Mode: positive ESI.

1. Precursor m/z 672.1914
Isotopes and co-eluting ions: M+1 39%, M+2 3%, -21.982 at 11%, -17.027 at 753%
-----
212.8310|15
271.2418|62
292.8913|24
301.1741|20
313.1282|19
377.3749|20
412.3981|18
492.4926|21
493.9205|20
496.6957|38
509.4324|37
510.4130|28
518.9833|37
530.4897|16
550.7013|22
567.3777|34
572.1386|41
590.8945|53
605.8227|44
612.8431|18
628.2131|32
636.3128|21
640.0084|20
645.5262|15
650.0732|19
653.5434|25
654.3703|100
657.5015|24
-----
Ion formula probably C32H34NO15+. This ion alone may not settle the call. Some main peaks are unassigned, so the spectrum may be mixed. Retention time: 54.1 min. Collision energy 35.

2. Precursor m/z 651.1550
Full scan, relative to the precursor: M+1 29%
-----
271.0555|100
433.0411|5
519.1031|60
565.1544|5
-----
Ion formula probably C29H31O17+. Retention time: 53.9 min. Collision energy 35.

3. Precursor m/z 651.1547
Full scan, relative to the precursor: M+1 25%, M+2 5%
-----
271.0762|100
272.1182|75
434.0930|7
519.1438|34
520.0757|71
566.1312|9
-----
The ion is C29H31O17+. This scan alone may not settle the call. Retention time: 53.9 min. Collision energy 35.

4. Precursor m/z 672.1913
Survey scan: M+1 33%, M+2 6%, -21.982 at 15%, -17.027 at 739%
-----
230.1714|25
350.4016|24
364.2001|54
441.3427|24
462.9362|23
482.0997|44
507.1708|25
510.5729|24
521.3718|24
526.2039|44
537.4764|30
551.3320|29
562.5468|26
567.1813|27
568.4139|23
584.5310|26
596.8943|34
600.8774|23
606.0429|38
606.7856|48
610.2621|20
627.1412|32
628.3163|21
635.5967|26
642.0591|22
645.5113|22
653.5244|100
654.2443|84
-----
Ion formula probably C32H34NO15+. This ion alone may not settle the call. Some main peaks are unassigned, so the spectrum may be mixed. Retention time: 54.1 min. Collision energy 35.

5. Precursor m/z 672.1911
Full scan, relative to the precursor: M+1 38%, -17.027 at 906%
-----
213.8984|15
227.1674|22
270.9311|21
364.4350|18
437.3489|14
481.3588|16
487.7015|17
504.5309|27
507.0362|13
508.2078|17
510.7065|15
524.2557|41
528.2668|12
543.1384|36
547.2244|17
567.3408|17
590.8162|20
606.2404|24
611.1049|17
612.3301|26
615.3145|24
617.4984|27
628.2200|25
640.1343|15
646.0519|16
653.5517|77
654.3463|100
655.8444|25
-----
Ion formula probably C32H34NO15+. This ion alone may not settle the call. Some main peaks are unassigned, so the spectrum may be mixed. Retention time: 54.2 min. Collision energy 35.

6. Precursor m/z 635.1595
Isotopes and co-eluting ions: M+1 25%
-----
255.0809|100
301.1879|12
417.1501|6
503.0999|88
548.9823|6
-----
C29H31O16+; most likely C29H30O16 as [M+H]+. No structure assigned. This scan alone may not settle the call. (p = 0.74). Retention time: 53.9 min. Collision energy 35.
Peak assignments: m/z 255.0809 C19H11O+

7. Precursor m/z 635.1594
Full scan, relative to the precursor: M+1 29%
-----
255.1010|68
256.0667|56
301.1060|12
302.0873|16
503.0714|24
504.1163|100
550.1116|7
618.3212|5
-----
The ion is C29H31O16+. This scan alone may not settle the call. Some main peaks are unassigned, so the spectrum may be mixed. Retention time: 53.9 min. Collision energy 35.

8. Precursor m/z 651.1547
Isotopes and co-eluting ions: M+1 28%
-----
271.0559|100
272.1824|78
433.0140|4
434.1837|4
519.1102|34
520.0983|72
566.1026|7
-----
The ion is C29H31O17+. This scan alone may not settle the call. Retention time: 53.9 min. Collision energy 35.

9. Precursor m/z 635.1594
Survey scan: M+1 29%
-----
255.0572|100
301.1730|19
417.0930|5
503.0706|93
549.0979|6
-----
The ion is C29H31O16+. This scan alone may not settle the call. Some main peaks are unassigned, so the spectrum may be mixed. Retention time: 53.9 min. Collision energy 35.

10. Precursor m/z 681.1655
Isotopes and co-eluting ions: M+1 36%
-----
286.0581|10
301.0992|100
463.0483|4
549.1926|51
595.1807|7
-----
The ion is C30H33O18+. This scan alone may not settle the call. Retention time: 53.6 min. Collision energy 35.

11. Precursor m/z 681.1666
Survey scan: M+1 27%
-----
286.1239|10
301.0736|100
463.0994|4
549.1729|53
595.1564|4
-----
The ion is C30H33O18+. This scan alone may not settle the call. Retention time: 54.1 min. Collision energy 35.

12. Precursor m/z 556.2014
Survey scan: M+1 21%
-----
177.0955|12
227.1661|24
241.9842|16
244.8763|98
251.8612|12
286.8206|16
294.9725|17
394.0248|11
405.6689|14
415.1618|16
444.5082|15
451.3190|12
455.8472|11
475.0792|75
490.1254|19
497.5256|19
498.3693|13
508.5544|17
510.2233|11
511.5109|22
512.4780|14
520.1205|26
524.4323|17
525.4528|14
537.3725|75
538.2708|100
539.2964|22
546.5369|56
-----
Ion formula probably C25H34NO13+. This scan alone may not settle the call. Some main peaks are unassigned, so the spectrum may be mixed. Retention time: 54.0 min. Collision energy 35.

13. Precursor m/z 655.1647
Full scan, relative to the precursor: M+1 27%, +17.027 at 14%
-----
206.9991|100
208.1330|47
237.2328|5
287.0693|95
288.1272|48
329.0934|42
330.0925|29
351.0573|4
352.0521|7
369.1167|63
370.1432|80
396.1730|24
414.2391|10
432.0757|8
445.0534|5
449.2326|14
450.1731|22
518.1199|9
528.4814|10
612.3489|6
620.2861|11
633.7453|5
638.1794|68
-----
Ion formula probably C32H31O15+. This scan alone may not settle the call. Retention time: 54.1 min. Collision energy 35.

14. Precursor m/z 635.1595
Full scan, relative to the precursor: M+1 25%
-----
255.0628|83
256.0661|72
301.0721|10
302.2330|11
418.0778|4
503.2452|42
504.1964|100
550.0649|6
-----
The ion is C29H31O16+. This scan alone may not settle the call. Some main peaks are unassigned, so the spectrum may be mixed. Retention time: 53.9 min. Collision energy 35.

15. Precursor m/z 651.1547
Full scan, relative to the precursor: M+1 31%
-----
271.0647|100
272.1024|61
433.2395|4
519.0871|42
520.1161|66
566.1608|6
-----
The ion is C29H31O17+. This scan alone may not settle the call. Retention time: 54.0 min. Collision energy 35.

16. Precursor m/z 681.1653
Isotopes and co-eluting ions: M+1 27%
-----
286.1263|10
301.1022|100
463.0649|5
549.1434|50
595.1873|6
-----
Ion formula probably C30H33O18+. This scan alone may not settle the call. (p = 0.90). Retention time: 53.7 min. Collision energy 35.
Peak assignments: m/z 301.1022 C24H13+; m/z 549.1434 C22H29O16+ (loss of C8H4O2)

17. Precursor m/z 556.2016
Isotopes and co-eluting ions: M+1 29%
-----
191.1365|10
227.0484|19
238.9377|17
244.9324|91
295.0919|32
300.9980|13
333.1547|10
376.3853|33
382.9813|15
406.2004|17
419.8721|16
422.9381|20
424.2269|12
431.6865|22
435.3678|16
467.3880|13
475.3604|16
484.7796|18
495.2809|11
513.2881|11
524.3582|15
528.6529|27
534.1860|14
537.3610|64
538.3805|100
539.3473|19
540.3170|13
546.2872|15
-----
Ion formula probably C25H34NO13+. This scan alone may not settle the call. Some main peaks are unassigned, so the spectrum may be mixed. Retention time: 54.0 min. Collision energy 35.

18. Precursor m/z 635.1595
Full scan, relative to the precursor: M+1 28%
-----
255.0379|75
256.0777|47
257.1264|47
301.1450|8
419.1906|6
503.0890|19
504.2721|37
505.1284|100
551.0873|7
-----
The ion is C29H31O16+. This scan alone may not settle the call. Some main peaks are unassigned, so the spectrum may be mixed. Retention time: 53.6 min. Collision energy 35.

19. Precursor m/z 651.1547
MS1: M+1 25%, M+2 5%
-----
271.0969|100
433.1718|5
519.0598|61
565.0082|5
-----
The ion is C29H31O17+. This scan alone may not settle the call. (p = 0.98). Retention time: 53.9 min. Collision energy 35.
Peak assignments: m/z 271.0969 C16H15O4+; m/z 519.0598 C19H19O17+ (loss of C10H12)

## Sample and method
Listed for the study as a whole: Petroselinum crispum, blank sample
MS platform: LTQ-FT (Thermo Fisher Scientific)
This injection: treatment: greenhouse grown; cultivar: Paramount; organism: Petroselinum crispum; tissue: shoot
Title: LC-MS analysis of parsley
